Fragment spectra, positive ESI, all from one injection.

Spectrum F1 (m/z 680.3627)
86.096, 7 (C5H12N+) | 89.060, 25 | 91.068, 10 | 124.075, 8 (C7H10NO+) | 136.076, 8 (C8H10NO+) | 140.070, 9 (C7H10NO2+) | 148.075, 7 (C9H10NO+) | 166.086, 19 (C9H12NO2+) | 174.054, 8 (C10H8NO2+) | 239.116, 9 (C13H16N2NaO+) | 263.116, 7 | 265.132, 19 | 279.112, 59 (C17H15N2O2+) | 297.124, 34 | 298.131, 8 (C18H17N3Na+) | 309.124, 28 (C21H18NaO+) | 310.132, 9 (C19H17N3Na+) | 337.118, 31 (C19H17N2O4+) | 338.124, 18 | 339.132, 48 | 369.141, 15 (C18H22N2NaO5+) | 371.160, 20 | 462.198, 32 | 478.199, 7 | 494.225, 8 | 510.221, 11 | 603.279, 100 | 635.303, 42 (C32H44N4NaO8+ loss of C2H7N)
Result: Ion formula probably C34H51N5NaO8+. Another ion of the same compound would help confirm this. (p = 0.54). RT = 5.1 min

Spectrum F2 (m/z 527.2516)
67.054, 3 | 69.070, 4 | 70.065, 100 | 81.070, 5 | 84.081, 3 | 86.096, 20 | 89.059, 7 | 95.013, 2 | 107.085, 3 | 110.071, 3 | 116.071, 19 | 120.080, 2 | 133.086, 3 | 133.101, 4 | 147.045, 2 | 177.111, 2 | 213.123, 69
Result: Low-mass fragments fit 116.071 C5H10NO2+, 89.059 C4H9O2+, 86.096 C5H12N+, 70.065 C4H8N+. Often a marker: 86.096 (leucine or isoleucine immonium), 70.065 (proline immonium); isomers are possible. Tentative formulas, best first: C24H39N4O7S+, score 0.11. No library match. RT = 5.1 min

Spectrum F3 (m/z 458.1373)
55.054, 2 | 67.054, 4 | 69.070, 2 | 70.065, 12 (C4H8N+) | 79.054, 4 (C6H7+) | 81.070, 4 (C6H9+) | 84.081, 3 | 86.096, 3 | 93.070, 4 | 95.049, 2 | 95.085, 3 | 105.070, 3 | 109.101, 3 | 116.070, 14 (C5H10NO2+) | 121.101, 3 | 131.085, 4 | 147.117, 3 | 150.057, 2 | 182.060, 6 | 194.060, 4 | 228.047, 100 (C13H10NOS+) | 256.043, 11 (C14H10NO2S+) | 274.053, 11 (C14H12NO3S+) | 297.070, 2 | 315.079, 31 (C16H15N2O3S+) | 325.099, 2 | 325.138, 2 | 343.073, 18 (C17H15N2O4S+)
Result: Ion formula probably C22H24N3O6S+. Likely class: Carboxylic acids and derivatives. (p = 0.65). RT = 5.1 min.
Chance of each structure for C22H23N3O6S [M+H]+: 16% O=C(NC(CO)C(=O)N1CCCC1C(=O)O)C1CSC(c2ccc3ccccc3c2O)=N1 (in silico); 84% none of these

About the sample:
Organism: Mus musculus
Instrument: Q Exactive
Material: feces
Genotype: wild type
Extract: 70% methanol
Study: BAAT knockout mouse metabolome
Repository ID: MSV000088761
